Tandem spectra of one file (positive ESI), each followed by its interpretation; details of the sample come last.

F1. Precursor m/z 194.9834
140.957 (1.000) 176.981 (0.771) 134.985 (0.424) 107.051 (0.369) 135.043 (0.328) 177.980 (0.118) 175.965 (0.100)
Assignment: Reads as inorganic or metal-containing ion. A better scan would help confirm this. Eluted at 2.9 min.

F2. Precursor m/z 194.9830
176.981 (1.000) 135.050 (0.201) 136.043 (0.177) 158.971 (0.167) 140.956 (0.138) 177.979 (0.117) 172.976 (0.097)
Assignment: Reads as inorganic or metal-containing ion. Eluted at 3.0 min.

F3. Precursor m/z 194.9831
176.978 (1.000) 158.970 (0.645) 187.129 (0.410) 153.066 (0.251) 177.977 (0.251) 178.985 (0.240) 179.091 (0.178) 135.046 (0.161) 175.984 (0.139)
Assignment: Reads as inorganic or metal-containing ion. A better scan would help confirm this. Eluted at 3.0 min.

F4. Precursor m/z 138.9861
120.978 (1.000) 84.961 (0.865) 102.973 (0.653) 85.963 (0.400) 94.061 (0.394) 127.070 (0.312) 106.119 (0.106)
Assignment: Reads as inorganic or metal-containing ion. A better scan would help confirm this. Eluted at 2.6 min.

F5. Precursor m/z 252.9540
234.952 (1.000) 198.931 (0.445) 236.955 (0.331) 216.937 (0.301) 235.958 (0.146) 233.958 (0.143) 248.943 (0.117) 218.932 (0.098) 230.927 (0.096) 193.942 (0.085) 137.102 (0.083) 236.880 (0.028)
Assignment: Reads as inorganic or metal-containing ion. Eluted at 2.6 min.

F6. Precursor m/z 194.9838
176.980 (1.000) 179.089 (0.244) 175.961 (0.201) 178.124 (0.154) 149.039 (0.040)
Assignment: Reads as inorganic or metal-containing ion. A better scan would help confirm this. Eluted at 2.5 min.

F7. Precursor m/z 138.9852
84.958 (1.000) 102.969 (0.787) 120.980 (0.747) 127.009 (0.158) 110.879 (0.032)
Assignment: Reads as inorganic or metal-containing ion. A better scan would help confirm this. Eluted at 3.1 min.

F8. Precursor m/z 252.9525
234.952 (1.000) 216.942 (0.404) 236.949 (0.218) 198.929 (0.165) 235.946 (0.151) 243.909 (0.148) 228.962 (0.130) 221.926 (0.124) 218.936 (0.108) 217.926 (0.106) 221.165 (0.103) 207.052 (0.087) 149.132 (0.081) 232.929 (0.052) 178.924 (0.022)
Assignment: Reads as inorganic or metal-containing ion. Eluted at 3.2 min.

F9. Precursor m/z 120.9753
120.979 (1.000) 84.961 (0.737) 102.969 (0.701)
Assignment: Reads as inorganic or metal-containing ion. A better scan would help confirm this. Eluted at 3.2 min.

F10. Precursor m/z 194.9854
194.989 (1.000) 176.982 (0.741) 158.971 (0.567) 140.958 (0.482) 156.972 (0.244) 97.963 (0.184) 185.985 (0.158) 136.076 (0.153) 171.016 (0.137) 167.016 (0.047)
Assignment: Reads as inorganic or metal-containing ion. A better scan would help confirm this. Eluted at 3.1 min.

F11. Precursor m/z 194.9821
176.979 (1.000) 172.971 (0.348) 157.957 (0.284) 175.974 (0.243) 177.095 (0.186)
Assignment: Reads as inorganic or metal-containing ion. A better scan would help confirm this. Eluted at 3.0 min.

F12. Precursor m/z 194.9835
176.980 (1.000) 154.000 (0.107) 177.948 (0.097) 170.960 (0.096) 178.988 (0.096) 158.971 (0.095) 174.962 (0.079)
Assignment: Reads as inorganic or metal-containing ion. A better scan would help confirm this. Eluted at 2.4 min.

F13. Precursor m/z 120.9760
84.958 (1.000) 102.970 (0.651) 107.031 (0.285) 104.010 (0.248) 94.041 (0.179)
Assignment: Reads as inorganic or metal-containing ion. A better scan would help confirm this. Eluted at 2.5 min.

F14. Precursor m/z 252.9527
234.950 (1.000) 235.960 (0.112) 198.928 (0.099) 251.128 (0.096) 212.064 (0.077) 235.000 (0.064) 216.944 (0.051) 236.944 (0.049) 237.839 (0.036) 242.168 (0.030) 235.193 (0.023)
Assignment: Reads as inorganic or metal-containing ion. Eluted at 2.6 min.

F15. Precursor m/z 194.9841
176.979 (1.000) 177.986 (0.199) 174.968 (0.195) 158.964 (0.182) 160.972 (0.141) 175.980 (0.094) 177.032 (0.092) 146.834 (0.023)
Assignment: Reads as inorganic or metal-containing ion. A better scan would help confirm this. Eluted at 2.7 min.

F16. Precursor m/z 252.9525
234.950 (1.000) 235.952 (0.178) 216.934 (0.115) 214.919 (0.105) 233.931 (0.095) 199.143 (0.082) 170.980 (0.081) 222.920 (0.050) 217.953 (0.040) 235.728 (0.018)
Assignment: Reads as inorganic or metal-containing ion. Eluted at 2.7 min.

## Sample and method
Instrument: maXis
Run details: method: C18 reverse phase, ESI positive, maXis; run type: blank
Data set: Shiseido skin samples
